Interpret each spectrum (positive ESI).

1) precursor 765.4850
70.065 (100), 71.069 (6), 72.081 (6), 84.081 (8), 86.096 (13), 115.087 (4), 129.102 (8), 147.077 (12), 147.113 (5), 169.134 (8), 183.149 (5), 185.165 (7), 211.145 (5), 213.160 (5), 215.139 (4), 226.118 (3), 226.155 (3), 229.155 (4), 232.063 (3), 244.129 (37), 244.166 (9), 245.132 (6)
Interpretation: Low-mass fragments fit 169.134 C9H17N2O+, 147.113 C6H15N2O2+, 147.077 C5H11N2O3+, 129.102 C6H13N2O+, 86.096 C5H12N+, 84.081 C5H10N+, 72.081 C4H10N+, 70.065 C4H8N+. Commonly read as 70.065 (proline immonium), though other structures fit. RT 3.0 min.

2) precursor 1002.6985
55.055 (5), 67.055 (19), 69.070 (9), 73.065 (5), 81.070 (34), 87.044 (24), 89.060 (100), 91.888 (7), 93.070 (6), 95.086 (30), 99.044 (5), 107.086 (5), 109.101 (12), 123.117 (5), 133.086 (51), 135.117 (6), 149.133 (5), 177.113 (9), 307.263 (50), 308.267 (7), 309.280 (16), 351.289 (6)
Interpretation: Low-mass fragments fit 149.133 C11H17+, 135.117 C10H15+, 133.086 C6H13O3+, 123.117 C9H15+, 109.101 C8H13+, 107.086 C8H11+, 95.086 C7H11+, 93.070 C7H9+, 89.060 C4H9O2+, 87.044 C4H7O2+, 81.070 C6H9+, 73.065 C4H9O+, 69.070 C5H9+, 67.055 C5H7+. Commonly read as 133.086 (polyethylene glycol unit), 89.060 (polyethylene glycol unit), though other structures fit. RT 6.4 min.

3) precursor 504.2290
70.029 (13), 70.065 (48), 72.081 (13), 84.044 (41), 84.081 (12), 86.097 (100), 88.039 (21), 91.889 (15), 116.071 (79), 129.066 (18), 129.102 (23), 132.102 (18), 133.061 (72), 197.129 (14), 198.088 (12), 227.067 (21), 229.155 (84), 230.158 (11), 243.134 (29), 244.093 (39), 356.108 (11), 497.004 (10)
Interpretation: C20H34N5O10+; most likely C20H33N5O10 as [M+H]+. No structure assigned. A better scan would help confirm this. RT 1.3 min.
Peak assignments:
- 244.093 C9H14N3O5+
- 243.134 C11H19N2O4+
- 229.155 C11H21N2O3+
- 227.067 C9H11N2O5+
- 198.088 C8H12N3O3+
- 197.129 C10H17N2O2+
- 133.061 C4H9N2O3+
- 132.102 C6H14NO2+
- 129.102 C6H13N2O+
- 129.066 C5H9N2O2+
- 116.071 C5H10NO2+
- 88.039 C3H6NO2+
- 86.097 C5H12N+
- 84.081 C5H10N+
- 84.044 C4H6NO+
- 72.081 C4H10N+
- 70.065 C4H8N+
- 70.029 C3H4NO+

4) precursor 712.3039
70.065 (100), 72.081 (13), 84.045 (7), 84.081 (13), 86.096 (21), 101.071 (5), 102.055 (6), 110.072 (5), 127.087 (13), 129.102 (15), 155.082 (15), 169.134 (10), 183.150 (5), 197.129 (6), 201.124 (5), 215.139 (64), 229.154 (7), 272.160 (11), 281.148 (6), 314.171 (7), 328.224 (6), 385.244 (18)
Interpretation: Low-mass fragments fit 169.134 C9H17N2O+, 155.082 C7H11N2O2+, 129.102 C6H13N2O+, 127.087 C6H11N2O+, 102.055 C4H8NO2+, 86.096 C5H12N+, 84.081 C5H10N+, 84.045 C4H6NO+, 72.081 C4H10N+, 70.065 C4H8N+. Commonly read as 86.096 (leucine or isoleucine immonium), 70.065 (proline immonium), though other structures fit. Formula candidates: C31H46N5O14+, score 0.10. RT 2.3 min.

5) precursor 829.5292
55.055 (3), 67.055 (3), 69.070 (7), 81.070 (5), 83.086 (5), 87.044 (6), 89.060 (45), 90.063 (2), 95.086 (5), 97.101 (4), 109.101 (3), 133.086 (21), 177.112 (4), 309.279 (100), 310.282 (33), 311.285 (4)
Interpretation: C42H78NaO14+; most likely C42H78O14 as [M+Na]+. No structure assigned. Another ion of the same compound would help confirm this. RT 6.8 min.
Peak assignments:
- 309.279 C20H37O2+
- 177.112 C8H17O4+
- 133.086 C6H13O3+
- 97.101 C7H13+
- 95.086 C7H11+
- 89.060 C4H9O2+
- 87.044 C4H7O2+
- 83.086 C6H11+
- 81.070 C6H9+
- 69.070 C5H9+

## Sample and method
Organism or sample type: Lactobacillus acidophilus
Mass spectrometer: Q Exactive
Study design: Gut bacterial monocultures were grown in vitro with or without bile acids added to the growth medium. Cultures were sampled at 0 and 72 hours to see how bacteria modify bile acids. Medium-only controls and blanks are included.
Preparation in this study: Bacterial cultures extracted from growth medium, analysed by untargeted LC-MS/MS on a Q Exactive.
Run details: time: 0 h; strain: G000011985 | Lactobacillus acidophilus ATCC 832; material: bacterial culture; treatment: no bile acids (control)
Data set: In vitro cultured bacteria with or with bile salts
Tags: Bile acids, Mono-culture
